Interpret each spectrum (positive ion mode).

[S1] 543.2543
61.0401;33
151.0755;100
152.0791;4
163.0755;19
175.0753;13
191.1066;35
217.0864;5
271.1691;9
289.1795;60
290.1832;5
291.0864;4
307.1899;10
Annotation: Candidate ion formulas, none certain: C25H39N2O11+ 0.29. RT 4.3 min.

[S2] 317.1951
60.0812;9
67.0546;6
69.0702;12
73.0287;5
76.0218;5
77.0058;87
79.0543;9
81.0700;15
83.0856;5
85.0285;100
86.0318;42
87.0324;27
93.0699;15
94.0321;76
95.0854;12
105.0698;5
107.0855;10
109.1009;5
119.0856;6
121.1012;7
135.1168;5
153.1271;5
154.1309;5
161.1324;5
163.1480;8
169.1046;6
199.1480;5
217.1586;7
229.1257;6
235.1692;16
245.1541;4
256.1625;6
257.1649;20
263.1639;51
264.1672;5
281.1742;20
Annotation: The ion is C16H29O6+. This scan alone may not settle the call. RT 4.3 min.

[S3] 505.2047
61.0401;22
81.0701;6 = C6H9+
85.0285;17 = C4H5O2+
95.0857;4 = C7H11+
141.0174;5 = C6H5O4+
187.0029;8
205.0134;17
216.9564;4
227.0946;6
233.0078;20
233.1540;14 = C15H21O2+
245.1062;25
251.1637;7 = C15H23O3+
259.1691;5 = C17H23O2+
263.1170;5
269.1171;9 = C17H17O3+
275.0168;9 = C11H8NaO7+
277.2148;6
287.1277;42 = C17H19O4+
329.1724;100 = C18H26NaO4+
330.1728;6
505.2003;25 = C24H34NaO10+ precursor
Annotation: Ion C24H34NaO10+, likely [M+Na]+ of C24H34O10; structure open. This scan alone may not settle the call. RT 4.3 min.

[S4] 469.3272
61.0401;54
81.0701;5 = C6H9+
213.1640;6 = C16H21+
293.1709;6 = C12H25N2O6+
337.2530;8 = C24H33O+
355.2633;100 = C24H35O2+
356.2679;12
373.2739;18 = C24H37O3+
Annotation: Ion C25H45N2O6+, likely [M+NH4]+ of C25H41NO6; structure open. RT 4.3 min.
Candidates for C25H41NO6 [M+NH4]+, with the chance of each: CC(CCC(=O)O)C1CCC2C3C(O)CC4CC(OC(N)=O)CCC4(C)C3CC(O)C12C (in silico), p=0.22 | not listed, p=0.78

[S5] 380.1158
69.0702;21 = C5H9+
84.0808;14 = C5H10N+
86.0965;28 = C5H12N+
112.0757;93 = C6H10NO+
131.0488;6 = C9H7O+
141.0699;11 = C11H9+
149.0594;7 = C9H9O2+
152.1070;4 = C9H14NO+
164.1067;8 = C10H14NO+
169.0648;50 = C12H9O+
170.0679;6
173.0596;14 = C11H9O2+
187.0753;29 = C12H11O2+
197.0599;20 = C13H9O2+
215.0703;100 = C13H11O3+
216.0736;6
295.0263;4 = C13H11O6S+
300.1588;63 = C18H22NO3+
301.1616;9
321.1674;11
380.1162;25 = C18H22NO6S+ precursor
Annotation: Ion C18H22NO6S+, likely [M+H]+ of C18H21NO6S; structure open. RT 4.3 min.
Candidates for C18H21NO6S [M+H]+, with the chance of each: O=C(C=CC=CC=Cc1ccc(OS(=O)(=O)O)c(O)c1)N1CCCCC1 (in silico), p=0.05 | O=C(C=CC=CC=Cc1ccc(O)c(OS(=O)(=O)O)c1)N1CCCCC1 (in silico), p=0.05 | not listed, p=0.90

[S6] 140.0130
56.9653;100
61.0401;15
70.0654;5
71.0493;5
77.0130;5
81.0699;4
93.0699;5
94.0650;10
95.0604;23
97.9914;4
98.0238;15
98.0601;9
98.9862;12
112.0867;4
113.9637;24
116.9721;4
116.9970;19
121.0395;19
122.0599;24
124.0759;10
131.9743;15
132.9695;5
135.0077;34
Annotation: No confident match or formula. RT 4.3 min.

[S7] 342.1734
60.0812;4 = C3H10N+
85.0284;100 = C4H5O2+
181.0681;23 = C10H13OS+
199.0786;51 = C10H15O2S+
283.0992;30 = C14H19O4S+
342.1734;33 = C17H28NO4S+ precursor
Annotation: Tentative composition C17H28NO4S+. This scan alone may not settle the call. RT 4.3 min.

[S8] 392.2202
57.0704;13 = C4H9+
60.0812;5 = C3H10N+
69.0702;6 = C5H9+
71.0858;15 = C5H11+
85.0285;9 = C4H5O2+
93.0697;7 = C7H9+
111.1167;11 = C8H15+
129.1274;10 = C8H17O+
135.1167;13 = C10H15+
149.0234;100 = C8H5O3+
150.0269;13
153.1272;5 = C10H17O+
167.0341;8
189.1042;17
355.2636;4
392.2195;36 = C23H31NNaO3+ precursor
Annotation: Tentative composition C23H31NNaO3+. This scan alone may not settle the call. RT 4.3 min.
Candidates for C23H31NO3 [M+Na]+, with the chance of each: O=C(C=CC=CCCCCCCc1ccc2c(c1)OCO2)N1CCCCC1, p=0.15 | not listed, p=0.85

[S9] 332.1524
67.0546;4 = C5H7+
76.0217;11 = C2H6NS+
107.0856;6 = C8H11+
109.1012;17 = C8H13+
118.0321;11 = C4H8NOS+
122.0270;100 = C3H8NO2S+
133.1012;7 = C10H13+
146.0270;12 = C5H8NO2S+
164.0376;42 = C5H10NO3S+
Annotation: Ion C15H26NO5S+, likely [M+H]+ of C15H25NO5S; structure open. RT 4.3 min.

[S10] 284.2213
60.0448;15 = C2H6NO+
61.0401;15
62.0605;12 = C2H8NO+
67.0546;19 = C5H7+
69.0703;10 = C5H9+
72.0446;5 = C3H6NO+
74.0602;19 = C3H8NO+
79.0544;14 = C6H7+
81.0699;26 = C6H9+
83.0858;6 = C6H11+
85.0287;5 = C4H5O2+
85.0651;5 = C5H9O+
93.0699;32 = C7H9+
95.0856;23 = C7H11+
105.0699;5 = C8H9+
107.0858;22 = C8H11+
109.1014;20 = C8H13+
117.0699;4 = C9H9+
121.0647;5 = C8H9O+
121.1013;16 = C9H13+
123.1164;4 = C9H15+
126.0914;5 = C7H12NO+
132.0657;17 = C5H10NO3+
133.1013;11 = C10H13+
149.1328;29 = C11H17+
153.0907;5 = C9H13O2+
163.1482;19 = C12H19+
173.1319;15 = C13H17+
191.1432;26 = C13H19O+
209.1536;56 = C13H21O2+
224.2011;95 = C14H26NO+
225.2048;12
238.1802;14 = C14H24NO2+
245.1749;24
247.1695;5
284.2213;100 = C16H30NO3+ precursor
Annotation: Tentative composition C16H30NO3+. Another ion of the same compound would help confirm this. RT 4.3 min.

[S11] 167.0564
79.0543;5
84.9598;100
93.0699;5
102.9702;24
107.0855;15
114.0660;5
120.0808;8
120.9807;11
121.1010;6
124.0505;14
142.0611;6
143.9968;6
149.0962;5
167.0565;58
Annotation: Tentative composition C6H7N4O2+. Some main peaks are unassigned, so the spectrum may be mixed. RT 4.4 min.

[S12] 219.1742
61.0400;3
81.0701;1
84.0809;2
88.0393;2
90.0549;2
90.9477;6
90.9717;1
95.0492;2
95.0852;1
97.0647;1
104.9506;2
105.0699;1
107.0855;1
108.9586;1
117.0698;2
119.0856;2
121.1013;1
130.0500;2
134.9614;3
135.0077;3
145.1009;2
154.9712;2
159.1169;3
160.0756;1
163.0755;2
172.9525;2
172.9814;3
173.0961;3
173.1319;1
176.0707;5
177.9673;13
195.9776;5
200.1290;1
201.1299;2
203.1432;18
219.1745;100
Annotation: Tentative composition C15H23O+. RT 4.4 min.

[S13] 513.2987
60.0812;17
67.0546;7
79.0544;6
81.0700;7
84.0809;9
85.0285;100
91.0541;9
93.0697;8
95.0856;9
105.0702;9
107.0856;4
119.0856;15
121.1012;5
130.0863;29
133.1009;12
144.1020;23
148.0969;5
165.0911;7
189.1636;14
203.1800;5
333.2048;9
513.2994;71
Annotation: Low-mass fragments fit 144.1020 C7H14NO2+, 133.1009 C10H13+, 130.0863 C6H12NO2+, 121.1012 C9H13+, 119.0856 C9H11+, 105.0702 C8H9+, 95.0856 C7H11+, 93.0697 C7H9+, 91.0541 C7H7+, 85.0285 C4H5O2+, 84.0809 C5H10N+, 81.0700 C6H9+, 79.0544 C6H7+, 67.0546 C5H7+, 60.0812 C3H10N+. Possible markers: 85.0285 (the acylcarnitine marker). Candidate ion formulas, none certain: C26H45N2O6S+ 0.45. RT 4.4 min.

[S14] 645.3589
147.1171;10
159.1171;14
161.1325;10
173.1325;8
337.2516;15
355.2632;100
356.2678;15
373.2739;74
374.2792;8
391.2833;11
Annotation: Low-mass fragments fit 173.1325 C13H17+, 161.1325 C12H17+, 159.1171 C12H15+, 147.1171 C11H15+. Candidate ion formulas, none certain: C34H54NaO10+ 0.17. RT 4.4 min.

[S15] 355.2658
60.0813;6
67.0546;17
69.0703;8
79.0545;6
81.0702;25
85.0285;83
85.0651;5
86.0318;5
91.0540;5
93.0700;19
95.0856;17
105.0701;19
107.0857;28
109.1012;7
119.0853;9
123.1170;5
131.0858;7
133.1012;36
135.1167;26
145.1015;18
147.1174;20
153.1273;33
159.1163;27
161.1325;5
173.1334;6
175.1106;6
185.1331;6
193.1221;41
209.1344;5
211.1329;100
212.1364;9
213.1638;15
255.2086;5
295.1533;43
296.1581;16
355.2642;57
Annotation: Low-mass fragments fit 147.1174 C11H15+, 145.1015 C11H13+, 135.1167 C10H15+, 133.1012 C10H13+, 131.0858 C10H11+, 123.1170 C9H15+, 119.0853 C9H11+, 109.1012 C8H13+, 107.0857 C8H11+, 105.0701 C8H9+, 95.0856 C7H11+, 93.0700 C7H9+, 85.0285 C4H5O2+, 81.0702 C6H9+, 79.0545 C6H7+, 69.0703 C5H9+, 67.0546 C5H7+, 60.0813 C3H10N+. Possible markers: 85.0285 (the acylcarnitine marker). RT 4.4 min.

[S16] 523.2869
67.0546;27 = C5H7+
69.0701;24 = C5H9+
79.0546;5 = C6H7+
81.0698;36 = C6H9+
83.0857;16 = C6H11+
93.0698;16 = C7H9+
95.0854;35 = C7H11+
107.0855;19 = C8H11+
109.1013;34 = C8H13+
111.0802;6 = C7H11O+
119.0855;11 = C9H11+
121.1014;40 = C9H13+
123.1167;21 = C9H15+
133.1013;14 = C10H13+
135.1169;28 = C10H15+
137.0960;5 = C9H13O+
139.1117;6 = C9H15O+
143.0701;26 = C7H11O3+
149.1326;14 = C11H17+
157.0862;5 = C8H13O3+
159.1164;6 = C12H15+
161.0804;5 = C7H13O4+
163.1119;14 = C11H15O+
167.1068;5 = C10H15O2+
175.0964;16 = C8H15O4+
181.1220;6 = C11H17O2+
205.1955;44 = C15H25+
215.1797;26 = C16H23+
233.1901;37 = C16H25O+
239.1802;26 = C18H23+
251.2005;100 = C16H27O2+
252.2052;11
269.2106;44 = C16H29O3+
285.1845;41 = C19H25O2+
331.1913;31 = C20H27O4+
409.2216;6 = C22H33O7+
Annotation: Ion C23H43N2O11+, likely [M+NH4]+ of C23H39NO11; structure open. This scan alone may not settle the call. RT 4.4 min.

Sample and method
Organism or sample type: Homo sapiens
MS platform: Q Exactive
Sample: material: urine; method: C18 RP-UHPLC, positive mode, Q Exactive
Study: IIN - Seed Urine Data
MassIVE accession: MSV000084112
